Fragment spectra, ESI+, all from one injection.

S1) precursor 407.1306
95.086 / 56 [C7H11+]; 123.080 / 76 [C8H11O+]; 135.080 / 58 [C9H11O+]; 137.096 / 63 [C9H13O+]; 147.081 / 63 [C10H11O+]; 159.080 / 57 [C11H11O+]; 163.075 / 61 [C10H11O2+]; 183.117 / 56 [C14H15+]; 186.221 / 120; 189.128 / 57;
197.132 / 61 [C15H17+]; 241.124 / 60; 273.149 / 61; 283.132 / 74; 291.047 / 353 [C12H12NaO7+ loss of C6H12O2]; 301.144 / 75; 315.158 / 59; 349.124 / 559 [C16H22NaO7+ loss of C2H2O2]; 361.165 / 73; 389.160 / 81;
389.198 / 63; 407.128 / 999 [C18H24NaO9+ precursor]
Tentative composition C18H24NaO9+. A better scan would help confirm this. Eluted at 10.5 min.

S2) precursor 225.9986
166.123 / 28; 179.993 / 999 [C8H6NS2+ loss of CH2O2]; 198.004 / 60 [C8H8NOS2+ loss of CO]; 207.988 / 721 [C9H6NOS2+ loss of H2O]; 208.169 / 24; 225.999 / 262 [C9H8NO2S2+ precursor]
Likely 2-(1,3-benzothiazol-2-ylsulfanyl)acetic acid, O=C(O)CSc1nc2ccccc2s1 (C9H7NO2S2, [M+H]+). Class: Benzothiazoles. Eluted at 10.7 min.
Chance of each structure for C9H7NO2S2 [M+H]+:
- 0.79 2-(1,3-benzothiazol-2-ylsulfanyl)acetic acid, O=C(O)CSc1nc2ccccc2s1
- 0.21 something else

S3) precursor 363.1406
105.069 / 42 [C8H9+]; 109.100 / 43 [C8H13+]; 135.080 / 72 [C9H11O+]; 157.100 / 50 [C12H13+]; 159.116 / 43 [C12H15+]; 161.095 / 49 [C11H13O+]; 187.110 / 43; 211.111 / 43 [C15H15O+ loss of C2H9NaO6]; 215.105 / 46 [C14H15O2+ loss of C3H9NaO5]; 229.121 / 50 [C15H17O2+ loss of C2H7NaO5];
239.142 / 44; 257.115 / 52; 257.152 / 68; 271.131 / 46 [C17H19O3+ loss of H5NaO4]; 271.168 / 50; 285.148 / 75; 299.163 / 114; 303.159 / 53; 317.173 / 68; 327.158 / 47;
345.167 / 110; 363.141 / 999 [C17H24NaO7+ precursor]
Likely formula C17H24O7 ([M+Na]+, ion C17H24NaO7+). Class: Benzene and substituted derivatives. This ion alone may not settle the call. Eluted at 10.8 min.

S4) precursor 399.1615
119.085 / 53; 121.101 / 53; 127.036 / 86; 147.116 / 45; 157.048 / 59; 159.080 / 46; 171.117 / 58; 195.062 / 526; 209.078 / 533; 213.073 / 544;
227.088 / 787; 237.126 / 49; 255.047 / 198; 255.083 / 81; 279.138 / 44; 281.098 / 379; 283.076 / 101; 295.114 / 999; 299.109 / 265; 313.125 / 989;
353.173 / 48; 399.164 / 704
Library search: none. Candidate ion formulas, none certain: C17H28NaO9+ (score 0.27, explains 89%). Small ions: 171.117 C13H15+, 121.101 C9H13+, 119.085 C9H11+. Eluted at 10.8 min.

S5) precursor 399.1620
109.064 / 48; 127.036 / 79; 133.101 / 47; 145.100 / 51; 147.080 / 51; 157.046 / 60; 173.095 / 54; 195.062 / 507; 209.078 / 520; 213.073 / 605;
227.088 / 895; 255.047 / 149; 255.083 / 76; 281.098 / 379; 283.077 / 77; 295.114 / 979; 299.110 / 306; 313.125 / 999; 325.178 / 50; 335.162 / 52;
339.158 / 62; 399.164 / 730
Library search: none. Candidate ion formulas, none certain: C17H28NaO9+ (score 0.36, explains 93%). Small ions: 145.100 C11H13+. Eluted at 10.8 min.

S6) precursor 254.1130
180.040 / 215 [C7H6N3O3+ loss of C4H10O]; 182.015 / 23; 208.071 / 999 [C9H10N3O3+ loss of C2H6O]; 226.081 / 32; 254.109 / 55
Likely formula C11H15N3O4 ([M+H]+, ion C11H16N3O4+). Eluted at 10.9 min.
Chance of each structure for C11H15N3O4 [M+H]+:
- 0.06 diethyl 2-[(1H-pyrazol-5-ylamino)methylidene]propanedioate, CCOC(=O)C(=CNc1ccn[nH]1)C(=O)OCC
- 0.05 diethyl 2,6-diaminopyridine-3,5-dicarboxylate, CCOC(=O)c1cc(C(=O)OCC)c(N)nc1N
- 0.89 something else

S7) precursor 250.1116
69.069 / 41 [C5H9+ from *CC=C(C)C]; 97.064 / 29; 182.049 / 999 [C6H8N5S+ from *Nc1nc(SC)nc2nc[nH]c12]; 190.122 / 101; 194.049 / 110 [C7H8N5S+ from *CNc1nc(SC)nc2nc[nH]c12]; 205.096 / 32; 250.111 / 241 [C11H16N5S+ precursor]
Likely N-(3-methylbut-2-enyl)-2-methylsulfanyl-7H-purin-6-amine, CSc1nc(NCC=C(C)C)c2[nH]cnc2n1 (C11H15N5S, [M+H]+). Class: Imidazopyrimidines. Eluted at 11.0 min.
Chance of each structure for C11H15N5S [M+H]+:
- 0.76 N-(3-methylbut-2-enyl)-2-methylsulfanyl-7H-purin-6-amine, CSc1nc(NCC=C(C)C)c2[nH]cnc2n1
- 0.24 something else

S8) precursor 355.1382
103.039 / 131 [C4H7O3+]; 121.101 / 69 [C9H13+]; 149.023 / 999 [C8H5O3+]; 159.081 / 61 [C11H11O+ loss of C6H12O7]; 167.034 / 122 [C8H7O4+ loss of C9H16O4]; 171.117 / 59 [C13H15+ loss of C4H8O8]; 175.111 / 58 [C12H15O+ loss of C5H8O7]; 185.095 / 70 [C13H13O+ loss of C4H10O7]; 193.049 / 396 [C10H9O4+ loss of C7H14O4]; 199.112 / 67 [C14H15O+ loss of C3H8O7];
215.107 / 77 [C14H15O2+ loss of C3H8O6]; 217.086 / 104; 223.113 / 61; 225.127 / 83 [C16H17O+ loss of CH6O7]; 253.106 / 713 [C13H17O5+ loss of C4H6O3]; 269.065 / 541 [C12H13O7+ loss of C5H10O]; 281.154 / 80; 295.134 / 86; 295.169 / 115; 309.152 / 79;
309.185 / 75; 337.180 / 65
Likely formula C17H22O8 ([M+H]+, ion C17H23O8+). Class: Benzene and substituted derivatives. Eluted at 11.0 min.

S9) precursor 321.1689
107.085 / 127 [C8H11+]; 121.101 / 125 [C9H13+]; 133.101 / 125 [C10H13+ loss of C8H12O5]; 139.075 / 172 [C8H11O2+ loss of C10H14O3]; 151.075 / 167 [C9H11O2+ loss of C9H14O3]; 165.090 / 147 [C10H13O2+ loss of C8H12O3]; 171.116 / 128 [C13H15+ loss of C5H10O5]; 173.096 / 130 [C12H13O+ loss of C6H12O4]; 215.107 / 157 [C14H15O2+ loss of C4H10O3]; 215.142 / 156 [C15H19O+ loss of C3H6O4];
229.121 / 134 [C15H17O2+ loss of C3H8O3]; 233.117 / 133 [C14H17O3+ loss of C4H8O2]; 233.153 / 138 [C15H21O2+ loss of C3H4O3]; 243.101 / 126 [C15H15O3+ loss of C3H10O2]; 243.138 / 159 [C16H19O2+ loss of C2H6O3]; 253.070 / 182; 257.153 / 177 [C17H21O2+ loss of CH2O2 + H2O]; 261.146 / 215; 275.163 / 221 [C17H23O3+ loss of CH2O2]; 285.148 / 151 [C18H21O3+ loss of 2 H2O];
303.158 / 249 [C18H23O4+ loss of H2O]; 321.168 / 999 [C18H25O5+ precursor]
Likely formula C18H24O5 ([M+H]+, ion C18H25O5+). Eluted at 11.1 min.

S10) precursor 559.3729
499.316 / 13; 523.352 / 60 [C32H47N2O4+ loss of 2 H2O]; 524.355 / 20; 541.362 / 602 [C32H49N2O5+ loss of H2O]; 542.365 / 202; 559.373 / 999 [C32H51N2O6+ precursor]
Tentative composition C32H51N2O6+. Eluted at 11.1 min.
Chance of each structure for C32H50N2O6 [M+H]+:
- 0.12 CC1CC(C)CC(C)C(O)C(C#N)=CC=CCC(C2CCCC2C(=O)N2CCOCC2)OC(=O)CC(O)C(C)C1
- 0.04 CC1(C)CC(C(CC(=O)O)NC(=O)CON=C2C=C3CCC4C(CCC5(C)C4CCC5(C)O)C3(C)CC2)CCO1
- 0.84 something else

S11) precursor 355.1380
103.039 / 102 [C4H7O3+]; 149.023 / 999 [C8H5O3+]; 167.034 / 127 [C8H7O4+ loss of C9H16O4]; 185.044 / 23; 193.049 / 364 [C10H9O4+ loss of C7H14O4]; 217.087 / 46; 253.107 / 717 [C13H17O5+ loss of C4H6O3]; 253.159 / 21; 267.139 / 21; 269.065 / 488 [C12H13O7+ loss of C5H10O];
279.123 / 48 [C15H19O5+ loss of C2H4O3]; 281.153 / 23; 309.184 / 30; 337.180 / 42
Likely formula C17H22O8 ([M+H]+, ion C17H23O8+). Class: Benzene and substituted derivatives. Eluted at 11.2 min.

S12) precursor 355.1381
103.039 / 105 [C4H7O3+]; 107.085 / 21; 145.101 / 21; 149.023 / 999 [C8H5O3+]; 167.034 / 122 [C8H7O4+ loss of C9H16O4]; 193.049 / 383 [C10H9O4+ loss of C7H14O4]; 217.085 / 42 [C13H13O3+ loss of C4H10O5]; 235.096 / 20; 253.106 / 700 [C13H17O5+ loss of C4H6O3]; 269.065 / 460 [C12H13O7+ loss of C5H10O];
279.121 / 49; 295.168 / 27; 309.148 / 26; 309.184 / 33; 337.178 / 28
Likely formula C17H22O8 ([M+H]+, ion C17H23O8+). Class: Benzene and substituted derivatives. Eluted at 11.2 min.

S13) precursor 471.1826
127.036 / 20; 195.062 / 533 [C8H12NaO4+]; 196.066 / 36; 213.073 / 364 [C8H14NaO5+]; 214.076 / 26; 281.099 / 999 [C12H18NaO6+ loss of C8H14O5]; 282.103 / 105; 299.110 / 585 [C12H20NaO7+ loss of C8H12O4]; 300.113 / 75; 367.136 / 335 [C16H24NaO8+ loss of C4H8O3];
368.139 / 55; 385.146 / 278 [C16H26NaO9+ loss of C4H6O2]; 386.150 / 46; 471.183 / 195 [C20H32NaO11+ precursor]
Likely CC(O)CC(=O)OC(C)CC(=O)OC(C)CC(=O)OC(C)CC(=O)OC(C)CC(=O)O (C20H32O11, [M+Na]+). Class: Carboxylic acids and derivatives. Eluted at 11.2 min.
Chance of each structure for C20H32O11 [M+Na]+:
- 0.78 CC(O)CC(=O)OC(C)CC(=O)OC(C)CC(=O)OC(C)CC(=O)OC(C)CC(=O)O
- 0.22 something else

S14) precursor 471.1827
127.036 / 25; 195.062 / 563 [C8H12NaO4+]; 196.066 / 47; 213.073 / 398 [C8H14NaO5+]; 214.076 / 36; 281.099 / 999 [C12H18NaO6+ loss of C8H14O5]; 282.103 / 137; 299.110 / 565 [C12H20NaO7+ loss of C8H12O4]; 300.113 / 84; 367.136 / 324 [C16H24NaO8+ loss of C4H8O3];
368.139 / 66; 385.146 / 256 [C16H26NaO9+ loss of C4H6O2]; 386.150 / 49; 471.183 / 180 [C20H32NaO11+ precursor]
Likely CC(O)CC(=O)OC(C)CC(=O)OC(C)CC(=O)OC(C)CC(=O)OC(C)CC(=O)O (C20H32O11, [M+Na]+). Class: Carboxylic acids and derivatives. Eluted at 11.3 min.
Chance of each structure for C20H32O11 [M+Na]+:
- 0.78 CC(O)CC(=O)OC(C)CC(=O)OC(C)CC(=O)OC(C)CC(=O)OC(C)CC(=O)O
- 0.22 something else

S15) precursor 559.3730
523.351 / 57 [C32H47N2O4+ loss of 2 H2O]; 524.354 / 18; 541.362 / 565 [C32H49N2O5+ loss of H2O]; 542.365 / 195; 559.373 / 999 [C32H51N2O6+ precursor]
Tentative composition C32H51N2O6+. Eluted at 11.3 min.
Chance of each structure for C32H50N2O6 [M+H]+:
- 0.12 CC1CC(C)CC(C)C(O)C(C#N)=CC=CCC(C2CCCC2C(=O)N2CCOCC2)OC(=O)CC(O)C(C)C1
- 0.04 CC1(C)CC(C(CC(=O)O)NC(=O)CON=C2C=C3CCC4C(CCC5(C)C4CCC5(C)O)C3(C)CC2)CCO1
- 0.84 something else

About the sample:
Source given for the study: environmental samples
Instrument: Q Exactive
Preparation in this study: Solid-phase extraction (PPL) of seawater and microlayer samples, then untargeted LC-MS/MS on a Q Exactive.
Material: dissolved organic matter
Setting: seaspray mesocosm
Extract: solid-phase extraction (PPL)
Title: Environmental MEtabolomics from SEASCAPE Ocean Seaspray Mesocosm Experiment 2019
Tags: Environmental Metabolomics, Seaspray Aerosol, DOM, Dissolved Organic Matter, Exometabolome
